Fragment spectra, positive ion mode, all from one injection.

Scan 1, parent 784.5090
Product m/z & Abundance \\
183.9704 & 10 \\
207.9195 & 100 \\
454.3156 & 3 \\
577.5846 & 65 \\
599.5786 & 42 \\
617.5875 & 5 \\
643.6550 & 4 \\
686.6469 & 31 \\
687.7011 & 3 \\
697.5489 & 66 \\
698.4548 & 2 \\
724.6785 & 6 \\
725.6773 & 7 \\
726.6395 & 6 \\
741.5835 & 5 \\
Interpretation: Tentative composition C40H76NNaO10P+. This ion alone may not settle the call. Observed at 2982 s.

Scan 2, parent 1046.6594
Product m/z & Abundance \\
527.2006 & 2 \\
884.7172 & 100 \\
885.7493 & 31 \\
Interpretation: Tentative composition C52H97NNaO18+. This ion alone may not settle the call. Observed at 2926 s.

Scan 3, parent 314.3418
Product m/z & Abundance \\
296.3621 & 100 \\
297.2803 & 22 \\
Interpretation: Tentative composition C20H44NO+. Some main peaks are unassigned, so the spectrum may be mixed. Observed at 2967 s.

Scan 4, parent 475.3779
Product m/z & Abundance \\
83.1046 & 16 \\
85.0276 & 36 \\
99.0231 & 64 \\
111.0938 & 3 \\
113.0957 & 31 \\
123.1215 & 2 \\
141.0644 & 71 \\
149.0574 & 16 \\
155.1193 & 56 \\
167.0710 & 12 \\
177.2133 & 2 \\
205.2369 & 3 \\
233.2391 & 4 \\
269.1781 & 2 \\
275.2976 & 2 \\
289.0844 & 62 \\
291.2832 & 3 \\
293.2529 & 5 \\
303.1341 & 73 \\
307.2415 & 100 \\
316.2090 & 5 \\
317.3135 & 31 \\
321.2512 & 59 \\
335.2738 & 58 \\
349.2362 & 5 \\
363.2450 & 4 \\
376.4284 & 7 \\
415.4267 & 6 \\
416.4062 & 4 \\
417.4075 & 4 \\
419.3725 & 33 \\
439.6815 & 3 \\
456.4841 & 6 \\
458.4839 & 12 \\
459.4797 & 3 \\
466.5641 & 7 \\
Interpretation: Tentative composition C30H51O4+. A better scan would help confirm this. Some main peaks are unassigned, so the spectrum may be mixed. Observed at 2993 s.

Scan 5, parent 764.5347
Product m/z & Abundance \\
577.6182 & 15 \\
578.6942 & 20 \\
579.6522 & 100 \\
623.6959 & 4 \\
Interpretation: Tentative composition C40H77NO10P+. What was isolated is the M+2 isotope of that ion. Observed at 2976 s.

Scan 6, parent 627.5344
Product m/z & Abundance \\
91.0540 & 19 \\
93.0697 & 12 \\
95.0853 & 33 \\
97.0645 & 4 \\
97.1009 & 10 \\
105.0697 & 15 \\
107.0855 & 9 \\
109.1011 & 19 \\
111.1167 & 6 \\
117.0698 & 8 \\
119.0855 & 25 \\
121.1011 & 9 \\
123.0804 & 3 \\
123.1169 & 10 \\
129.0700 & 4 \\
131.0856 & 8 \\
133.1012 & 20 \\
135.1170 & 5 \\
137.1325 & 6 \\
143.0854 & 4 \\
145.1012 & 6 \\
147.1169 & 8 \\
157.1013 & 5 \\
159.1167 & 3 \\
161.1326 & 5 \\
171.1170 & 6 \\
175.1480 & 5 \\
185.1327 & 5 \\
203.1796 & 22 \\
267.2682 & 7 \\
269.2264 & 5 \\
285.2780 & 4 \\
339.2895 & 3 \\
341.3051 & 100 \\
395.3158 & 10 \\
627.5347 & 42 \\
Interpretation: Tentative composition C41H71O4+. Observed at 2938 s.
Fragment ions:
- m/z 627.5347 C41H71O4+ (precursor)
- m/z 395.3158 C24H43O4+
- m/z 341.3051 C21H41O3+
- m/z 269.2264 C20H29+
- m/z 267.2682 C18H35O+
- m/z 203.1796 C15H23+
- m/z 185.1327 C14H17+
- m/z 175.1480 C13H19+
- m/z 171.1170 C13H15+
- m/z 161.1326 C12H17+
- m/z 157.1013 C12H13+
- m/z 147.1169 C11H15+
- m/z 145.1012 C11H13+
- m/z 143.0854 C11H11+
- m/z 137.1325 C10H17+
- m/z 135.1170 C10H15+
- m/z 133.1012 C10H13+
- m/z 131.0856 C10H11+
- m/z 123.1169 C9H15+
- m/z 121.1011 C9H13+
- m/z 119.0855 C9H11+
- m/z 117.0698 C9H9+
- m/z 111.1167 C8H15+
- m/z 109.1011 C8H13+
- m/z 107.0855 C8H11+
- m/z 105.0697 C8H9+
- m/z 97.1009 C7H13+
- m/z 95.0853 C7H11+
- m/z 93.0697 C7H9+
- m/z 91.0540 C7H7+

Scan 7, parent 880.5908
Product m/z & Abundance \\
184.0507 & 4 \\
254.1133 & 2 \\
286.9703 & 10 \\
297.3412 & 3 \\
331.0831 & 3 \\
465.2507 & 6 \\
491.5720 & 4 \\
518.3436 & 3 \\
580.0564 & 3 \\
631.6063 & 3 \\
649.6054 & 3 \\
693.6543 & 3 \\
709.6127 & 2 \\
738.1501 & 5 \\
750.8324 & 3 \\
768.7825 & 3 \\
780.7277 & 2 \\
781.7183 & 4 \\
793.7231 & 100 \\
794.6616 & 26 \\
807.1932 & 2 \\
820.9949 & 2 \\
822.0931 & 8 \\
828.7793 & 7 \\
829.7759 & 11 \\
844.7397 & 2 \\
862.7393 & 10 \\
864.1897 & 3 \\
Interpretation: Tentative composition C45H87NO13P+. Some main peaks are unassigned, so the spectrum may be mixed. Observed at 2968 s.

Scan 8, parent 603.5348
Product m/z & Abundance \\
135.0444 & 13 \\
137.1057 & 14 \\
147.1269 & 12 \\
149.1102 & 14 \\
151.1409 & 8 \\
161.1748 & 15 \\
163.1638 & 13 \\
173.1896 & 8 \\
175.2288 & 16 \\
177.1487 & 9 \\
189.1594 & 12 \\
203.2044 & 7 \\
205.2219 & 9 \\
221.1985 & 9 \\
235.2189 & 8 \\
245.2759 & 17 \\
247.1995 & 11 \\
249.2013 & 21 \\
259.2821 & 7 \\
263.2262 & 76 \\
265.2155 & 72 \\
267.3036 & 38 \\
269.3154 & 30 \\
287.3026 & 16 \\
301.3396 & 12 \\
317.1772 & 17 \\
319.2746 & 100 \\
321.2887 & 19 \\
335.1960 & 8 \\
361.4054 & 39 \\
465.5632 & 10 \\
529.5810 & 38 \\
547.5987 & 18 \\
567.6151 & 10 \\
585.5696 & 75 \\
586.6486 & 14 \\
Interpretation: Tentative composition C39H71O4+. Observed at 2948 s.

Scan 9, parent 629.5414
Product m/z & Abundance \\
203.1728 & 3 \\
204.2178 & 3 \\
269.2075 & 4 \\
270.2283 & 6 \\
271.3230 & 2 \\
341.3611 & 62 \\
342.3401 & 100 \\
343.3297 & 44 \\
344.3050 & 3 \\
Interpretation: Tentative composition C41H71O4+. What was isolated is the M+2 isotope of that ion. Observed at 2935 s.

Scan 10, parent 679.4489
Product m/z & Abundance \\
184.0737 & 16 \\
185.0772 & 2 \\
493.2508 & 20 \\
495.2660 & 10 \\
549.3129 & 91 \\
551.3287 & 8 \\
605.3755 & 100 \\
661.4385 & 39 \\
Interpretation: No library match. Formula candidates: C42H64O5P+ (score 0.44, explains 97%); C32H63N4O11+ (score 0.16, explains 100%). Losses from the precursor: H2O to 661.4385. Observed at 2978 s.

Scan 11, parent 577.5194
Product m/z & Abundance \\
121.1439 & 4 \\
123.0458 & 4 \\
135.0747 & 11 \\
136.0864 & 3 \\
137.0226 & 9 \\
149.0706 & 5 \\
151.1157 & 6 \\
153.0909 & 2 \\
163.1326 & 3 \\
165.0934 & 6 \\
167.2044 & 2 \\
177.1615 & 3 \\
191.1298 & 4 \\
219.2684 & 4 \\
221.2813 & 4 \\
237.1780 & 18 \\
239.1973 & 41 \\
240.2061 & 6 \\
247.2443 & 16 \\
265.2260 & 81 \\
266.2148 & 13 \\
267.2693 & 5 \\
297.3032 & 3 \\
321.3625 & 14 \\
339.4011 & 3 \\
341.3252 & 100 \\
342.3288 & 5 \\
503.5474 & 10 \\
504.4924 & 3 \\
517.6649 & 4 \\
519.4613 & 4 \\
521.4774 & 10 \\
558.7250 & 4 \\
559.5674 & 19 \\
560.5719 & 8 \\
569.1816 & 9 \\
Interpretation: Tentative composition C37H69O4+. Some main peaks are unassigned, so the spectrum may be mixed. Observed at 2961 s.

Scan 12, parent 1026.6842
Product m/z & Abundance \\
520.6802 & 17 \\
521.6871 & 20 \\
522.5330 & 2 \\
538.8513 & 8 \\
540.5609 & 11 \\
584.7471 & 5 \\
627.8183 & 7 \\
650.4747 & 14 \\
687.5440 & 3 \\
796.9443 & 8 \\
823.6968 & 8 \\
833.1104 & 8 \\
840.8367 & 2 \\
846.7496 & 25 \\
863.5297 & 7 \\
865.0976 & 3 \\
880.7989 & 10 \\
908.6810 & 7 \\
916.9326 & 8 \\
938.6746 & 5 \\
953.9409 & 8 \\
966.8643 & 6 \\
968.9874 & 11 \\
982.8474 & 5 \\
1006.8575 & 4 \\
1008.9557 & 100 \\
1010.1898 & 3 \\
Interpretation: Tentative composition C52H98NO18+. What was isolated is the M+2 isotope of that ion. Observed at 2943 s.

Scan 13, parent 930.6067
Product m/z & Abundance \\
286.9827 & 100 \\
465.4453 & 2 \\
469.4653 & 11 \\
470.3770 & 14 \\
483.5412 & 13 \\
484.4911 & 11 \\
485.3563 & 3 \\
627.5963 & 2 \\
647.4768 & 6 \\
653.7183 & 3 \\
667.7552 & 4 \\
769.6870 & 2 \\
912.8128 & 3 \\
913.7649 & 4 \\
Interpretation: Tentatively the lipid PI 40:5 (C49H85O13P, [M+NH4]+). Estimated probability 0.65. Observed at 2965 s.
Fragment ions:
- m/z 469.4653 C33H59N+•

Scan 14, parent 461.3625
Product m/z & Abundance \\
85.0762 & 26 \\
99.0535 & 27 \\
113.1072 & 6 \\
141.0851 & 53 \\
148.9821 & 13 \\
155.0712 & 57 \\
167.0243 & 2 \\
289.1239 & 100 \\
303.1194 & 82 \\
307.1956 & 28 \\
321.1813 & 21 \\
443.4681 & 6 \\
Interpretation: The ion is C29H49O4+. A better scan would help confirm this. Some main peaks are unassigned, so the spectrum may be mixed. Observed at 2988 s.

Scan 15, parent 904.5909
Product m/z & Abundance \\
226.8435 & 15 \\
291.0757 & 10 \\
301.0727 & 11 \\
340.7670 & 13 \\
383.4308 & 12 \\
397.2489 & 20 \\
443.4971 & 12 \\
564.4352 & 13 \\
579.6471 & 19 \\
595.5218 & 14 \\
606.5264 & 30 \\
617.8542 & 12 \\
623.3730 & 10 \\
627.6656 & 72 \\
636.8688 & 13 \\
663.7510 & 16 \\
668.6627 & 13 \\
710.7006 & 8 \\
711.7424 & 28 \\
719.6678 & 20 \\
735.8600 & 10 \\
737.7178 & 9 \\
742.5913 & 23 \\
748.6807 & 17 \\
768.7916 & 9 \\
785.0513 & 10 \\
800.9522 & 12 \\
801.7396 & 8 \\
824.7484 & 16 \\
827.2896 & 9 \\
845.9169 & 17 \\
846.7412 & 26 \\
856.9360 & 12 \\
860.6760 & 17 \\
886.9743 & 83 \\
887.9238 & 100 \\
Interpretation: Tentative composition C47H87NO13P+. Some main peaks are unassigned, so the spectrum may be mixed. Observed at 2924 s.

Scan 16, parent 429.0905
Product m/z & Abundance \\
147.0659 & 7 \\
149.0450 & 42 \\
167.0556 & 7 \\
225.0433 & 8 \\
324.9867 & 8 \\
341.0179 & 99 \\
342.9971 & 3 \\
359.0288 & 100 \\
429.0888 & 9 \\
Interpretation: Reads as siloxane background ion. Estimated probability 0.95. Observed at 2995 s.

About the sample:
Organism or sample type: Homo sapiens
Acquired on: LTQ Orbitrap Velos
Time: 12 h
Treatment: icMERS-CoV infection
Method: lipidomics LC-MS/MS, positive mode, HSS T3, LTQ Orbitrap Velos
Material: primary lung fibroblasts
Title: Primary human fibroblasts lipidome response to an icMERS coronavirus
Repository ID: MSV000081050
